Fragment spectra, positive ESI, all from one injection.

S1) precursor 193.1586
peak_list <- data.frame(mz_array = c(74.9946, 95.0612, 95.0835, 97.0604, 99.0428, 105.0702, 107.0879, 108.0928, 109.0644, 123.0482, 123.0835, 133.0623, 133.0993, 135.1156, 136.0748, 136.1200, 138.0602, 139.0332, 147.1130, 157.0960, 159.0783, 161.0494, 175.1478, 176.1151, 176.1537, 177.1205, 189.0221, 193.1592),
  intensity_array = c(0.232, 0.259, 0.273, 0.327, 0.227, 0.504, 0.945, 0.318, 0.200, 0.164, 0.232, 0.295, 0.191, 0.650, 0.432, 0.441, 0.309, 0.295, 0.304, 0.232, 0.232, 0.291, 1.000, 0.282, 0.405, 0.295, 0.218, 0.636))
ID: Composition C13H21O+; not identified further. Some main peaks are unassigned, so the spectrum may be mixed. RT = 4.4 min

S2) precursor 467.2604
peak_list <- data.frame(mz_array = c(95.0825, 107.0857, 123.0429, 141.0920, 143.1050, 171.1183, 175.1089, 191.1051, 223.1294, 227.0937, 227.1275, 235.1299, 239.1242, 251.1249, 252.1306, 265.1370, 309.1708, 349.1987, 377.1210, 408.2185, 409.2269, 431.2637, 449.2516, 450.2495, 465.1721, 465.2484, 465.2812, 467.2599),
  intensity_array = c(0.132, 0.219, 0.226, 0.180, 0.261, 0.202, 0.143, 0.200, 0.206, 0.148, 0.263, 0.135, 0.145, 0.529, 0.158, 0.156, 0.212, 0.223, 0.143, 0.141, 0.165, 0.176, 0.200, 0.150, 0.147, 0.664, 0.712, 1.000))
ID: Small ions: 141.0920 C8H13O2+, 107.0857 C8H11+. No formula scored well. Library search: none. RT = 4.4 min

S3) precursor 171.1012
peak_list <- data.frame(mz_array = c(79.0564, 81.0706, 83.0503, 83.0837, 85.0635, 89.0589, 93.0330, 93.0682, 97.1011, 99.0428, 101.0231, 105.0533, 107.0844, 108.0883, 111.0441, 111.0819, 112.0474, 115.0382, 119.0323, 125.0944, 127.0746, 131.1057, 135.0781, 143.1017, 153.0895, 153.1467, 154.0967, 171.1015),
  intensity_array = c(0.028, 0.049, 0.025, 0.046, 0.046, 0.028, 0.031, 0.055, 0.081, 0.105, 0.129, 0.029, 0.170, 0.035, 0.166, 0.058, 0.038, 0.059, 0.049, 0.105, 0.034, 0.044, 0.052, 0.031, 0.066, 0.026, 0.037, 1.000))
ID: Composition C9H15O3+; not identified further. A better scan would help confirm this. RT = 4.4 min

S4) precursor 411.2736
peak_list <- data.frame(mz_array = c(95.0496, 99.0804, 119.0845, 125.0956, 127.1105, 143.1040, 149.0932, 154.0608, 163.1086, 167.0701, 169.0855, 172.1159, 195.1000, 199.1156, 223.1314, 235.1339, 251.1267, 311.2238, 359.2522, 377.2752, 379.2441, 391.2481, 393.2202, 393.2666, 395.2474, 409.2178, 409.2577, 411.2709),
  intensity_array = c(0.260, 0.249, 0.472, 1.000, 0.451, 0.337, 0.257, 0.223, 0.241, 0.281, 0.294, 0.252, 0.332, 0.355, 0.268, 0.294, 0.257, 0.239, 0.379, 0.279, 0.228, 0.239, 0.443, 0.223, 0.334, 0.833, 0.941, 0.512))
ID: Small ions: 154.0608 C6H8N3O2+, 95.0496 C6H7O+. No formula scored well. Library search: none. RT = 4.4 min

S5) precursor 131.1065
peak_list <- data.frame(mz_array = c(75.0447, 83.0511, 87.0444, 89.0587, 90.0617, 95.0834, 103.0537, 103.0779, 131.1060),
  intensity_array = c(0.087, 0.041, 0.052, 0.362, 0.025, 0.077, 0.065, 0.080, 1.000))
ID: Ion C7H15O2+, likely [M+H]+ of C7H14O2; structure open. A better scan would help confirm this. Confidence 0.91. RT = 4.4 min.
Possible structures for C7H14O2 [M+H]+ (probability): 0.25 Heptanoate, CCCCCCC(=O)O; 0.09 2-methylhexanoic acid, CCCCC(C)C(=O)O; 0.06 CCCC(C)CC(=O)O; 0.06 CCC(C)CCC(=O)O; 0.05 Methyl hexanoate, CCCCCC(=O)OC; 0.49 other
Peak assignments: m/z 131.1060 C7H15O2+ (precursor); m/z 87.0444 C4H7O2+ (loss of C3H8); m/z 75.0447 C3H7O2+ (loss of C4H8)

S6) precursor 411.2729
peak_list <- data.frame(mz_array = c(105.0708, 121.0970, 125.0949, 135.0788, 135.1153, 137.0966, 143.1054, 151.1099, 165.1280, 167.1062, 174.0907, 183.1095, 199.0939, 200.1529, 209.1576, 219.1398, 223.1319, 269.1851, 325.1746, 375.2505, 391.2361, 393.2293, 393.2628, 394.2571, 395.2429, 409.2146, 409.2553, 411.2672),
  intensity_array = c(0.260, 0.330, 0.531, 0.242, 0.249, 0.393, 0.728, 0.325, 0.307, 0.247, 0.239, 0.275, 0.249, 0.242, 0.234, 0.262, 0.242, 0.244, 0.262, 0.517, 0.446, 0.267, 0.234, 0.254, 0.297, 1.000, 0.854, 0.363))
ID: Ion formula probably C23H39O6+. A better scan would help confirm this. RT = 4.4 min

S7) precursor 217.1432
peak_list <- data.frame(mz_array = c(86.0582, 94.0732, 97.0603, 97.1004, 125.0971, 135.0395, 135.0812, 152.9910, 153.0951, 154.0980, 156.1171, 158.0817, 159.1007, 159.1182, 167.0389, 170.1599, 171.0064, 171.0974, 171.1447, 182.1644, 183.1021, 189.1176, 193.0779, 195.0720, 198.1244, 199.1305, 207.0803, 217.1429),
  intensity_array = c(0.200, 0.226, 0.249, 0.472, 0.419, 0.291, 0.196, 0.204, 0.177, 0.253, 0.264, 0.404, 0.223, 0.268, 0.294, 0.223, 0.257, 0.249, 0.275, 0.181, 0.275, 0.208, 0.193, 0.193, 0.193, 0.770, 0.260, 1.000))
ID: Ion C11H21O4+, likely [M+H]+ of C11H20O4; structure open. Some main peaks are unassigned, so the spectrum may be mixed. RT = 4.5 min

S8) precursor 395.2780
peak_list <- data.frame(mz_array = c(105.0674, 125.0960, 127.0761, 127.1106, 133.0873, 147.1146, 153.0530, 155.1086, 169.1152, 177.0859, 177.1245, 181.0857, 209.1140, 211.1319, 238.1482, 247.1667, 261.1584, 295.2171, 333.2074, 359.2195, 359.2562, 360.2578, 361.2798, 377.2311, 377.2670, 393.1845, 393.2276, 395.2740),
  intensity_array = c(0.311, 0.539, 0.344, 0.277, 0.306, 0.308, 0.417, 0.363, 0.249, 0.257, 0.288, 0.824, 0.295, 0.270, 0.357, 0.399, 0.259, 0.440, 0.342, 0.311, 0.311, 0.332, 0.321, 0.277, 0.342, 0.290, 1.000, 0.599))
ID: Mass differences fit H2O to 377.2670, 2 H2O to 359.2562. Small ions: 127.0761 C7H11O2+. No formula scored well. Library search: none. RT = 4.5 min

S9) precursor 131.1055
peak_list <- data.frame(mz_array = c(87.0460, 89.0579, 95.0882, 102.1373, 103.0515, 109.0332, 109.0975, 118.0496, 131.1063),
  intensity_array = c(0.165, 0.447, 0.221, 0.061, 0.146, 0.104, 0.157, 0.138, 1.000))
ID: Mass differences fit C3H6 to 89.0579. No formula scored well. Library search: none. RT = 4.5 min

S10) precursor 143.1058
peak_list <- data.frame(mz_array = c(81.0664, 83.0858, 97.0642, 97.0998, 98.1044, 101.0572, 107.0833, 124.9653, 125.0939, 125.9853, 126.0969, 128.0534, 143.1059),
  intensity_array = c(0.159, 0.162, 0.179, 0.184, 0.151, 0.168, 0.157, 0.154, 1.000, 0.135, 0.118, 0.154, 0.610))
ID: Ion formula probably C8H15O2+. A better scan would help confirm this. RT = 4.5 min

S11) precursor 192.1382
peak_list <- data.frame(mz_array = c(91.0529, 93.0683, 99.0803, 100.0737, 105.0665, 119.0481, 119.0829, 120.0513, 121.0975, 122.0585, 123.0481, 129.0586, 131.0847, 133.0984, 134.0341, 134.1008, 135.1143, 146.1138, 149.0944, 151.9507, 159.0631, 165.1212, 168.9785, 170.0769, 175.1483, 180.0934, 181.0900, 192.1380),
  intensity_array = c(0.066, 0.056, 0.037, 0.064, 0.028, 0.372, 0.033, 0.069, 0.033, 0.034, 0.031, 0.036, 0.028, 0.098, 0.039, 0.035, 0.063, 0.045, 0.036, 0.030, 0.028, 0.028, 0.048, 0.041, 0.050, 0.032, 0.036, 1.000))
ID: Composition C12H18NO+; not identified further. RT = 4.5 min

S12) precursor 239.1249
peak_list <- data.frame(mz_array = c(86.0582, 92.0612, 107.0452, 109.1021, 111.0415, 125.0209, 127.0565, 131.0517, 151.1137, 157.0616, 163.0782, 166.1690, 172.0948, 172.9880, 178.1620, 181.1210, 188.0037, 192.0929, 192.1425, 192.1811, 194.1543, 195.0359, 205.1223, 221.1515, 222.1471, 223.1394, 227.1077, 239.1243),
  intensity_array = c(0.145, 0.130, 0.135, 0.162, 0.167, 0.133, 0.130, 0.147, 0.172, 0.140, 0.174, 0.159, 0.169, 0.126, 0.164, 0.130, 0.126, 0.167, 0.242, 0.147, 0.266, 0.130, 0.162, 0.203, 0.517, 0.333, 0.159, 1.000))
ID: Ion formula probably C11H20NaO4+. Another ion of the same compound would help confirm this. Some main peaks are unassigned, so the spectrum may be mixed. RT = 4.5 min

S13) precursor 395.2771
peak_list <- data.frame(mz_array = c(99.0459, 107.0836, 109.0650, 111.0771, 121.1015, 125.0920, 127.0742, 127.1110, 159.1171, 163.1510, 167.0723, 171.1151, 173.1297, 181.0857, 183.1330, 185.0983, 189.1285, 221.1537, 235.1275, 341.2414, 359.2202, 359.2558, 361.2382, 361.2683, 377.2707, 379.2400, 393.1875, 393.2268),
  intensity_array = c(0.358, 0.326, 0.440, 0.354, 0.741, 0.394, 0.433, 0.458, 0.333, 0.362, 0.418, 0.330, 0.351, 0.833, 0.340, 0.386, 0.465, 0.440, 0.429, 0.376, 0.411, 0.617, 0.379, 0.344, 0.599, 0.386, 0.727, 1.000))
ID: Ion formula probably C23H39O5+. A better scan would help confirm this. Some main peaks are unassigned, so the spectrum may be mixed. RT = 4.5 min

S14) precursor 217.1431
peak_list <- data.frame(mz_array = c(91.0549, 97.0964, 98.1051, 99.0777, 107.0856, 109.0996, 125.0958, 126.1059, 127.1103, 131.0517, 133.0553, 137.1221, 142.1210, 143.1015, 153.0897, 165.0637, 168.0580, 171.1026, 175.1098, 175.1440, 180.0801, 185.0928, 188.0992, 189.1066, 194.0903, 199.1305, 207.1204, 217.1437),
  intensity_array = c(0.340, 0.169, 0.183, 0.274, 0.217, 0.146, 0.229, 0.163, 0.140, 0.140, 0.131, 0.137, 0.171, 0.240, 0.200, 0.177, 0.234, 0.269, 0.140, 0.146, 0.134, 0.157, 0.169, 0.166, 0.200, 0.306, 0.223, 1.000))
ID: Ion formula probably C11H21O4+. Some main peaks are unassigned, so the spectrum may be mixed. RT = 4.5 min

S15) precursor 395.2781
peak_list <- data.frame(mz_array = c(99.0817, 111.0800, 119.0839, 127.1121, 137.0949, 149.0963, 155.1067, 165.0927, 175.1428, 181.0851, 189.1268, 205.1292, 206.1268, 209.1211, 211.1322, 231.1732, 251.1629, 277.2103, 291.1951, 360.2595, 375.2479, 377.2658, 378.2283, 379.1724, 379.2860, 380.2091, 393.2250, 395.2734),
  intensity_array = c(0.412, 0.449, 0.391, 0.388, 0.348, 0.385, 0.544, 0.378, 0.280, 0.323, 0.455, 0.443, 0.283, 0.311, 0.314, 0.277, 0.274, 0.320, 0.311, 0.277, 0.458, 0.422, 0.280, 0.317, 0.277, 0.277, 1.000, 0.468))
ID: Ion formula probably C23H39O5+. A better scan would help confirm this. RT = 4.5 min

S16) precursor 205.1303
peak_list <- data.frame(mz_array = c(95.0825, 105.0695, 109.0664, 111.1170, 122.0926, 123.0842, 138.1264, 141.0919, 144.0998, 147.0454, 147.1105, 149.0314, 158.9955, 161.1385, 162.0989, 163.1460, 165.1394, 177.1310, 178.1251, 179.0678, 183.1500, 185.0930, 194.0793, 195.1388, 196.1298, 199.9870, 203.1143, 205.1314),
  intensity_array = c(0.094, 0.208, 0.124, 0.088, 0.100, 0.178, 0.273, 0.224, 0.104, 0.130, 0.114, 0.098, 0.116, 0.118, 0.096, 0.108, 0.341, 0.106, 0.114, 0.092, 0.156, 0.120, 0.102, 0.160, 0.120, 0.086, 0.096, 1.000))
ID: Ion formula probably C10H18N2NaO+. Another ion of the same compound would help confirm this. RT = 4.5 min

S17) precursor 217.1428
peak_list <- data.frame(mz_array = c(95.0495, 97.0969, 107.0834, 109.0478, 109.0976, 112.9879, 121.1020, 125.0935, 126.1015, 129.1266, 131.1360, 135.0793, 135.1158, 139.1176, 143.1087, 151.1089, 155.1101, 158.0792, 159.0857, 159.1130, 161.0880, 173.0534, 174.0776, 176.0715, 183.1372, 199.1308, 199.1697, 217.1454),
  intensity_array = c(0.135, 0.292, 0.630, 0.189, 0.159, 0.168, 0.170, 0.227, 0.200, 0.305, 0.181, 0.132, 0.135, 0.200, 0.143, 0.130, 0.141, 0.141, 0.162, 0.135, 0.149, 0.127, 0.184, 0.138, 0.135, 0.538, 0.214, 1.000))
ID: No formula scored well. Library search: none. RT = 4.6 min

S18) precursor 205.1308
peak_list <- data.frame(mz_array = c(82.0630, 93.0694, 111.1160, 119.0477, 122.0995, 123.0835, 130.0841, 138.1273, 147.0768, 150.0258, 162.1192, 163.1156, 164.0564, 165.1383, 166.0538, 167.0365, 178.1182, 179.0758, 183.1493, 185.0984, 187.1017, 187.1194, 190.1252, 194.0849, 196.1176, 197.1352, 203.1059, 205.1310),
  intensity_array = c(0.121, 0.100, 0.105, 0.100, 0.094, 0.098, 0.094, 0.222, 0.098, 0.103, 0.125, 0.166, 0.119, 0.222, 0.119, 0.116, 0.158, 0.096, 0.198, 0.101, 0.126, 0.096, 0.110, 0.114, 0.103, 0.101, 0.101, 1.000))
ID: Ion formula probably C10H18N2NaO+. Another ion of the same compound would help confirm this. Some main peaks are unassigned, so the spectrum may be mixed. RT = 4.6 min

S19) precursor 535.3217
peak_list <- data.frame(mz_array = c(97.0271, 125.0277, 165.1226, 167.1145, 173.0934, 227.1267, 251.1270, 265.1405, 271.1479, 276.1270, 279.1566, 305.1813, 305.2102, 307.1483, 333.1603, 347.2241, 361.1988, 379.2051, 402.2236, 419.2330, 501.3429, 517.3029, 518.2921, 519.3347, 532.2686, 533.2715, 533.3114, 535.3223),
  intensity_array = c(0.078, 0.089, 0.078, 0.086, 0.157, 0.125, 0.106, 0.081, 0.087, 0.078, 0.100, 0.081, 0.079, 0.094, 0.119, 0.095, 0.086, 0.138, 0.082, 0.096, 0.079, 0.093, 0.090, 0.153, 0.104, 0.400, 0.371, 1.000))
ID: Mass differences fit NH3 to 518.2921. Small ions: 165.1226 C6H17N2O3+. No formula scored well. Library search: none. RT = 4.6 min

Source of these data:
Listed for the study as a whole: Homo sapiens, environmental samples
Instrument: maXis
Preparation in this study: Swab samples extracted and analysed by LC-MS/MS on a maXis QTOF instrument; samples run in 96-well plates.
This injection: material: house floor surface
Project: Amazon skin and environmental samples
